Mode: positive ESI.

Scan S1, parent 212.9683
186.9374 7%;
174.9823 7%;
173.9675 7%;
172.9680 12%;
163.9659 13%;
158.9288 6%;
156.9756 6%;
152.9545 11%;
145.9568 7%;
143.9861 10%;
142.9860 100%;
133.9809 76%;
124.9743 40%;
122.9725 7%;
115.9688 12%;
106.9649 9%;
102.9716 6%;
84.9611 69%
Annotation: Likely inorganic or metal-containing ion. Estimated probability 0.80. Retention time: 11 s.

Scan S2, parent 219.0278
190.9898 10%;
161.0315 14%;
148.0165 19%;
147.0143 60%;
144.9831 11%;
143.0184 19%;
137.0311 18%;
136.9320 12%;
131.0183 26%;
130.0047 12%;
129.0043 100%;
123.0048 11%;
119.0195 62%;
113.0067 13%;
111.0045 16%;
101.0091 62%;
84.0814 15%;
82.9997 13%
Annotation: No formula scored well. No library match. Retention time: 16 s.

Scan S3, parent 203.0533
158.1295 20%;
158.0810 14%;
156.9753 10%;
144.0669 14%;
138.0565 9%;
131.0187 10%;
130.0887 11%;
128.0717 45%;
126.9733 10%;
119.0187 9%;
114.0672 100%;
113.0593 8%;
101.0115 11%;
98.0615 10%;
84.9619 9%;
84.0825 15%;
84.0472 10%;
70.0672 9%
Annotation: No formula scored well. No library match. Retention time: 17 s.

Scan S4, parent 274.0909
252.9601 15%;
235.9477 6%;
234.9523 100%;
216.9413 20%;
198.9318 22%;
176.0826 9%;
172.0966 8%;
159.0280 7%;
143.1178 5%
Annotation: Best ion formula, uncertain: C10H13N5NaO3+. This ion alone may not settle the call. Much of the strong signal is not assigned to this ion. Retention time: 62 s.

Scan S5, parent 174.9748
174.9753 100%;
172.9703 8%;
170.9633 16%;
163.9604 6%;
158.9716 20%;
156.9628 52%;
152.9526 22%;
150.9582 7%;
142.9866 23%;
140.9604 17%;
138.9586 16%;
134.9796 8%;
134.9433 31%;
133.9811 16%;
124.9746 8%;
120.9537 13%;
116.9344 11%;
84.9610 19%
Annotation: Likely inorganic or metal-containing ion. Estimated probability 0.80. Retention time: 104 s.

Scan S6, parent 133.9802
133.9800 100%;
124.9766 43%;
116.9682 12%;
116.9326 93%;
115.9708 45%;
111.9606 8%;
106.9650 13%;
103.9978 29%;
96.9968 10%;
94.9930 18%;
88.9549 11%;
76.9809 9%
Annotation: Likely inorganic or metal-containing ion. Estimated probability 0.80. Retention time: 143 s.

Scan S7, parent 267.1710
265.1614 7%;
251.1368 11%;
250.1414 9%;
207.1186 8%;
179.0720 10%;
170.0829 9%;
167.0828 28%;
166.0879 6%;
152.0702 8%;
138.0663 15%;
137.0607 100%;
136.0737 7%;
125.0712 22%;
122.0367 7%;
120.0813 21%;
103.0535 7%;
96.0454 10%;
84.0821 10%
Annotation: C14H23N2O3+; most likely C14H22N2O3 as [M+H]+. No structure assigned. Class: Phenols. Estimated probability 0.80. Retention time: 187 s.
Peaks:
84.0821 C5H10N+ loss of C9H13NO3
96.0454 C5H6NO+ loss of C9H17NO2
120.0813 C8H10N+ loss of C6H13NO3
125.0712 C6H9N2O+ loss of C8H14O2
137.0607 C8H9O2+ loss of C6H14N2O
152.0702 C8H10NO2+ loss of C6H13NO
166.0879 C9H12NO2+ loss of C5H11NO
167.0828 C8H11N2O2+ loss of C6H12O
170.0829 C8H12NO3+ loss of C6H11N
179.0720 C10H11O3+ loss of C4H12N2

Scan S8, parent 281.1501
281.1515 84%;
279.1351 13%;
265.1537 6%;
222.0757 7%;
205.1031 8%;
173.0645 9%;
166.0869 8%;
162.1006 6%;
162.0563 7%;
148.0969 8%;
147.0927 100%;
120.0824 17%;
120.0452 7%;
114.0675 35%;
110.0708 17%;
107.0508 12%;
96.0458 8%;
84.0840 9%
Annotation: Fragments with one fitting formula: 120.0824 C8H10N+, 107.0508 C7H7O+, 96.0458 C5H6NO+. Commonly read as 120.0824 (phenylalanine immonium), though other structures fit. Formula candidates: C14H21N2O4+ (78% of fragment height). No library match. Retention time: 194 s.

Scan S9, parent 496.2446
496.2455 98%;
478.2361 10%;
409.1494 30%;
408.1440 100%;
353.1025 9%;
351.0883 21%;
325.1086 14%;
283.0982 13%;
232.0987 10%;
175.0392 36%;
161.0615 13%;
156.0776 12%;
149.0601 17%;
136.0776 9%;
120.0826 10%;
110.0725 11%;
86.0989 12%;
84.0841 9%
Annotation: C27H34N3O6+; most likely C27H33N3O6 as [M+H]+. No structure assigned. Estimated probability 0.73. Retention time: 224 s.
Peaks:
110.0725 C5H8N3+
120.0826 C8H10N+
136.0776 C8H10NO+
149.0601 C9H9O2+
156.0776 C6H10N3O2+
161.0615 C10H9O2+
175.0392 C10H7O3+
232.0987 C13H14NO3+
283.0982 C17H15O4+
325.1086 C19H17O5+ loss of C8H17N3O
351.0883 C20H15O6+ loss of C7H19N3
353.1025 C20H17O6+ loss of C7H17N3
408.1440 C23H22NO6+ loss of C4H12N2
478.2361 C27H32N3O5+ loss of H2O
496.2455 precursor
Ranked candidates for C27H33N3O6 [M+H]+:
COc1ccc2cc1Oc1cc(cc(OC)c1O)C=CC(=O)NCCCCNCCCNC(=O)C=C2 0.07
COc1cc2cc(OC)c1C=CC(=O)NCCCCNCCCNC(=O)C=Cc1ccc(O)c(c1)O2 0.04
COc1cc2ccc1Oc1cc(cc(OC)c1O)C=CC(=O)NCCCCNCCCNC(=O)C=C2 (in silico) 0.04
something else 0.85

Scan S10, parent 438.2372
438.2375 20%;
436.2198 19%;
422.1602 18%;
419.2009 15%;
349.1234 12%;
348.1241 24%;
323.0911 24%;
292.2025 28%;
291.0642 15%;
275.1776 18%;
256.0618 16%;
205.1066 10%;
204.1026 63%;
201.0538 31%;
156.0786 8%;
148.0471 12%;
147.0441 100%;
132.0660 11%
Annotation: [M+H]+ of C25H31N3O4; probably Dicoumaroyl Spermidine, O=C(C=Cc1ccc(O)cc1)NCCCCNCCCNC(=O)C=Cc1ccc(O)cc1 or a near isomer. Estimated probability 0.76. Retention time: 231 s.
Peaks:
132.0660 C5H10NO3+
147.0441 C9H7O2+
201.0538 C10H7N3O2+•
204.1026 C12H14NO2+
256.0618 C14H10NO4+ loss of C11H22N2
275.1776 C16H23N2O2+ loss of C9H9NO2
292.2025 C16H26N3O2+ loss of C9H6O2
438.2375 precursor
Ranked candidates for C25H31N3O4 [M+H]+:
Dicoumaroyl Spermidine, O=C(C=Cc1ccc(O)cc1)NCCCCNCCCNC(=O)C=Cc1ccc(O)cc1 0.50
O=C1CC(c2ccc(O)cc2)NCCCN(C(=O)C=Cc2ccc(O)cc2)CCCCN1 0.18
something else 0.32

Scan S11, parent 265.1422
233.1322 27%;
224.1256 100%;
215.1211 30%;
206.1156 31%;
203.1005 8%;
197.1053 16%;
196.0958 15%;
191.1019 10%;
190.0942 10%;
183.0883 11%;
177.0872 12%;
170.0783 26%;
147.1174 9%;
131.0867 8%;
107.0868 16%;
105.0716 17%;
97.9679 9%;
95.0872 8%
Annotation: Fragments with one fitting formula: 147.1174 C11H15+, 107.0868 C8H11+, 95.0872 C7H11+. No formula scored well. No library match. Retention time: 340 s.

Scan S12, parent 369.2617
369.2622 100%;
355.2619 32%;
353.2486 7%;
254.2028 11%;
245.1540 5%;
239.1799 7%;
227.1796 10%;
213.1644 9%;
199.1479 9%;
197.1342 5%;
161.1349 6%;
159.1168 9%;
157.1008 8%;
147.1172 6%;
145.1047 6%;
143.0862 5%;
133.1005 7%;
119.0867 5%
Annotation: Fragments with one fitting formula: 147.1172 C11H15+, 143.0862 C11H11+, 119.0867 C9H11+. No formula scored well. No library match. Retention time: 343 s.

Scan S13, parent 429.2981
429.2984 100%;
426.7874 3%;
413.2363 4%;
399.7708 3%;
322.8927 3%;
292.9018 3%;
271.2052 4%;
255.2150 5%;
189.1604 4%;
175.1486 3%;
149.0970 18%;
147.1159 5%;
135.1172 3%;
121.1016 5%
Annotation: Fragments with one fitting formula: 135.1172 C10H15+, 121.1016 C9H13+. No formula scored well. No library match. Retention time: 439 s.

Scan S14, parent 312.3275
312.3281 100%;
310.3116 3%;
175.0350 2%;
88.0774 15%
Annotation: C20H42NO+; most likely C20H41NO as [M+H]+. No structure assigned. Estimated probability 0.71. Retention time: 550 s.
Peaks:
88.0774 C4H10NO+
312.3281 precursor
Ranked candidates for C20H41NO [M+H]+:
4-hexadecylmorpholine, CCCCCCCCCCCCCCCCN1CCOCC1 0.11
something else 0.89

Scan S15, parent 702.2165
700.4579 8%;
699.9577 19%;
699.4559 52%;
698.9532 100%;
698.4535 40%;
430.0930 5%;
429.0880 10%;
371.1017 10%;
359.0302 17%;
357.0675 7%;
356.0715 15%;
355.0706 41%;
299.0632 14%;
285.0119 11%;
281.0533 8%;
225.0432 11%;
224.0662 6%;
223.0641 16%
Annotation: Likely siloxane background ion. A better scan would help confirm this. Estimated probability 0.93. Retention time: 570 s.

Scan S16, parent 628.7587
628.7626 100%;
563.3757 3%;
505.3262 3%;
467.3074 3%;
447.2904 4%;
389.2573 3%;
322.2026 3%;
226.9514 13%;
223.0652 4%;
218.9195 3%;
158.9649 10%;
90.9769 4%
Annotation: Likely inorganic or metal-containing ion. Estimated probability 0.80. Retention time: 640 s.

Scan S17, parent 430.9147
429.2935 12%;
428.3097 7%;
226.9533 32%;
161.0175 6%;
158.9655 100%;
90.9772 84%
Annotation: Likely inorganic or metal-containing ion. Estimated probability 0.80. Retention time: 646 s.

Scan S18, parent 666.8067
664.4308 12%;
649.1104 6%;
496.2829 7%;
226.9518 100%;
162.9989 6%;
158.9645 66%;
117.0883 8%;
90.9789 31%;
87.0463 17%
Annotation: Likely inorganic or metal-containing ion. Estimated probability 0.80. Retention time: 667 s.

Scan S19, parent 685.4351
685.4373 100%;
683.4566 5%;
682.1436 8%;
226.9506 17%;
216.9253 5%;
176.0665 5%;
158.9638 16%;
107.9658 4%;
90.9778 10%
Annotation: Best ion formula, uncertain: C42H63NaO4P+. This ion alone may not settle the call. Retention time: 668 s.

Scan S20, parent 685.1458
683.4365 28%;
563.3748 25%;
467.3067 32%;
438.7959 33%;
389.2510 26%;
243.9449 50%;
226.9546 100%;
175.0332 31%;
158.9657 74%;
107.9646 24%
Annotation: Likely inorganic or metal-containing ion. Estimated probability 0.80. Retention time: 689 s.

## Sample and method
Organism: Mus musculus
Acquired on: maXis
Study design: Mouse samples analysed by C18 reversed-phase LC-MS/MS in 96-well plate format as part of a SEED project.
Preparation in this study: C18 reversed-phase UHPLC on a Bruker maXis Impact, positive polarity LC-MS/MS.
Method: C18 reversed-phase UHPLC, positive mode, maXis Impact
Dataset: SEED - select analysis files
Tags: SEED
MassIVE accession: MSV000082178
